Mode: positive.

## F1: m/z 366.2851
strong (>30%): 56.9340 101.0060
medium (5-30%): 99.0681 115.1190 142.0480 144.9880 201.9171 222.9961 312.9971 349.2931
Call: Best ion formula, uncertain: C18H40NO6+. Another ion of the same compound would help confirm this. Some main peaks are unassigned, so the spectrum may be mixed. Elutes at 230 s.

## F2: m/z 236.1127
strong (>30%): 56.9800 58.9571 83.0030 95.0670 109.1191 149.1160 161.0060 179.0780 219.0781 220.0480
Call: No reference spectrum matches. No formula scored well. Elutes at 230 s.

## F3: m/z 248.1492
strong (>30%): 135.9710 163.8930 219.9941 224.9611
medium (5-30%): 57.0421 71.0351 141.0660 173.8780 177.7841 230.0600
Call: Best ion formula, uncertain: C11H22NO5+. Another ion of the same compound would help confirm this. Some main peaks are unassigned, so the spectrum may be mixed. Elutes at 232 s.

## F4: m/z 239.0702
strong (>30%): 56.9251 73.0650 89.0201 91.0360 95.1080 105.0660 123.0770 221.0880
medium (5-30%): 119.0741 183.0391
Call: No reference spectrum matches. No formula scored well. Elutes at 233 s.

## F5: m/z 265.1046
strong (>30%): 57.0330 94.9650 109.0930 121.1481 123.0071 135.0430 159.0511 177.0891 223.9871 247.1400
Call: Peaks explained: 177.0891 C9H14NaO2+, 57.0330 C3H5O+. Best ion formula, uncertain: C12H18NaO5+. Elutes at 234 s.

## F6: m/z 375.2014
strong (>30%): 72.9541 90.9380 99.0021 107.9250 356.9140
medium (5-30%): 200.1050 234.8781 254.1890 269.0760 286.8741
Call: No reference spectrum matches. No formula scored well. Elutes at 235 s.

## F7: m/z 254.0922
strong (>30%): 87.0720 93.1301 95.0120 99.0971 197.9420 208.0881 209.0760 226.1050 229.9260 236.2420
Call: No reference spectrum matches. No formula scored well. Elutes at 238 s.

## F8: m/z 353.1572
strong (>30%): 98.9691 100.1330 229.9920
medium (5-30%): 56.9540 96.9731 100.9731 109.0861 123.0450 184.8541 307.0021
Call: Best ion formula, uncertain: C16H26NaO7+. Elutes at 239 s.

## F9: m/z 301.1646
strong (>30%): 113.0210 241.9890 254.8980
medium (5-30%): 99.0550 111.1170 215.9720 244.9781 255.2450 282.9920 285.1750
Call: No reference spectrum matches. No formula scored well. Elutes at 239 s.

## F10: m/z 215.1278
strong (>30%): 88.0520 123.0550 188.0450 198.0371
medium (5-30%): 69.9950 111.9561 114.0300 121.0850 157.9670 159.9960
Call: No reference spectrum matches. No formula scored well. Elutes at 239 s.

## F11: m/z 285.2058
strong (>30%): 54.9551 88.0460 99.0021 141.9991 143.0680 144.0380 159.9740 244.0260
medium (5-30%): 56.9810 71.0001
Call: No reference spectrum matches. No formula scored well. Elutes at 241 s.

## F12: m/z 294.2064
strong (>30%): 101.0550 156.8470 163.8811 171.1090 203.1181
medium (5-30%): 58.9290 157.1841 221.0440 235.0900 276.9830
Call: Ion C17H28NO3+, likely [M+H]+ of C17H27NO3; structure open. Some main peaks are unassigned, so the spectrum may be mixed. Elutes at 244 s.

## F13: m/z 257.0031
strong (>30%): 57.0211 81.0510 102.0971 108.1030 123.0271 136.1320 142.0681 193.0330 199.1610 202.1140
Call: Best ion formula, uncertain: C12H10KO2S+. Another ion of the same compound would help confirm this. Some main peaks are unassigned, so the spectrum may be mixed. Elutes at 244 s.

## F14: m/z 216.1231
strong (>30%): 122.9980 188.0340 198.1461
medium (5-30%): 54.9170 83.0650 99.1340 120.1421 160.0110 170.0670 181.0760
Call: Best ion formula, uncertain: C10H18NO4+. Some main peaks are unassigned, so the spectrum may be mixed. Elutes at 246 s.

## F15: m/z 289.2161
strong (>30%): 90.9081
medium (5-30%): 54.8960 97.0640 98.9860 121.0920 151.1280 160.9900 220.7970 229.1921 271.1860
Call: Best ion formula, uncertain: C19H29O2+. Some main peaks are unassigned, so the spectrum may be mixed. Elutes at 246 s.

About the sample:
Species: Homo sapiens
MS platform: Orbitrap Eclipse
Method: MS/MS in quadrupole linear ion trap
Material: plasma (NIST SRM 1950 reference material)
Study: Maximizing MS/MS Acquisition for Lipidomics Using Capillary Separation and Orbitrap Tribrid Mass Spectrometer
Keywords: lipidomics, nanoLC, tribrid instrument
MassIVE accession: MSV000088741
